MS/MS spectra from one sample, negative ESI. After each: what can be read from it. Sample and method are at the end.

{"SpectrumId": "S1", "Pepmass": 297.2444, "Charge": "1-", "CollisionEnergy": 28, "ions": {"57.035": [3, "C3H5O-"], "59.014": [5, "C2H3O2-"], "61.977": 3, "99.926": 3, "217.259": 6, "279.234": [5, "C18H31O2- (H2O lost)"], "297.244": [100, "C18H33O3- (precursor)"]}}
ID: Composition C18H33O3-; not identified further. Confidence 0.99. tR 767 s.

{"SpectrumId": "S2", "Pepmass": 317.1251, "Charge": "1-", "CollisionEnergy": 28, "ions": {"57.035": [53, "C3H5O-"], "59.014": [44, "C2H3O2-"], "87.009": [91, "C3H3O3-"], "87.045": [34, "C4H7O2-"], "97.067": [27, "C6H9O-"], "99.046": [63, "C5H7O2-"], "112.986": 77, "113.061": [26, "C6H9O2-"], "180.913": 44, "180.946": 19, "248.900": 59, "251.235": 20, "253.109": [32, "C13H17O5- (CH2O2 + H2O lost)"], "271.117": 100, "317.125": [52, "C14H21O8- (precursor)"]}}
ID: Best ion formula, uncertain: C14H21O8-. This ion alone may not settle the call. Confidence 0.81. tR 766 s.

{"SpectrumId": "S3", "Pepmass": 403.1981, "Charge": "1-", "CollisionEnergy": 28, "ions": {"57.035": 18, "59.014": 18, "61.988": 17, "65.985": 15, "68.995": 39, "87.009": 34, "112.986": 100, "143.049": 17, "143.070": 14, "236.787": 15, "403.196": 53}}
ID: Best ion formula, uncertain: C19H31O9-. This spectrum alone may not be enough to confirm it. Some main peaks are unassigned, so the spectrum may be mixed. The spectrum may be mixed. tR 764 s.

{"SpectrumId": "S4", "Pepmass": 245.1033, "Charge": "1-", "CollisionEnergy": 28, "ions": {"59.014": [31, "C2H3O2- (C9H14O4 lost)"], "60.997": 9, "74.925": 9, "77.012": 9, "84.957": 10, "85.961": 10, "87.009": [100, "C3H3O3- (C8H14O3 lost)"], "180.989": 13, "183.103": [14, "C10H15O3- (CH2O3 lost)"], "185.082": [29, "C9H13O4- (C2H4O2 lost)"], "196.249": 9, "217.245": 22, "245.102": [69, "C11H17O6- (precursor)"]}}
ID: Composition C11H17O6-; not identified further. A better scan would help confirm this. Confidence 0.92. tR 765 s.

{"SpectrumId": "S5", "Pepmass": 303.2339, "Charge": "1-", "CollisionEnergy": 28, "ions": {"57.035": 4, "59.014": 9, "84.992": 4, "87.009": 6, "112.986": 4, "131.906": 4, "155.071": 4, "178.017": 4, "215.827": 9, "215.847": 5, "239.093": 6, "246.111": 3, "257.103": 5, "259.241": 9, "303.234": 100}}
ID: Best ion formula, uncertain: C20H31O2-. A better scan would help confirm this. tR 765 s.

{"SpectrumId": "S6", "Pepmass": 375.1671, "Charge": "1-", "CollisionEnergy": 28, "ions": {"57.035": [27, "C3H5O-"], "58.952": 29, "59.014": [31, "C2H3O2-"], "61.988": 28, "79.078": 23, "87.009": [96, "C3H3O3-"], "112.986": 71, "143.071": [42, "C7H11O3-"], "218.007": [38, "C7H6O8-•"], "259.327": 24, "329.161": [100, "C16H25O7- (CH2O2 lost)"]}}
ID: Best ion formula, uncertain: C17H27O9-. A better scan would help confirm this. Confidence 0.78. tR 768 s.

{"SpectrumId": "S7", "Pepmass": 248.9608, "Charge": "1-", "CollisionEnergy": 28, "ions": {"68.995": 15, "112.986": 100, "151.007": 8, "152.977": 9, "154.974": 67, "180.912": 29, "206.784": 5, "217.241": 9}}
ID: Likely inorganic or metal-containing ion. Confidence 0.80. tR 768 s.

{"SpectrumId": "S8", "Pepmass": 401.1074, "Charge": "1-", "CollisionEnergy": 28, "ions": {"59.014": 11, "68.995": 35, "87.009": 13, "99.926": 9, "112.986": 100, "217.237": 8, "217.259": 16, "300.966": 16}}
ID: Low-mass fragments fit 87.009 C3H3O3-, 59.014 C2H3O2-. The spectrum may be mixed. tR 766 s.

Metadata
Species: Mus musculus
Acquired on: Thermo Q Exactive HF hybrid Orbitrap
Study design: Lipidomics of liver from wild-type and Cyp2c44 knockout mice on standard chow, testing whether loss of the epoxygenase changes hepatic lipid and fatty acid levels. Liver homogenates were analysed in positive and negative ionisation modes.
Medium: standard chow diet
Material: liver
Data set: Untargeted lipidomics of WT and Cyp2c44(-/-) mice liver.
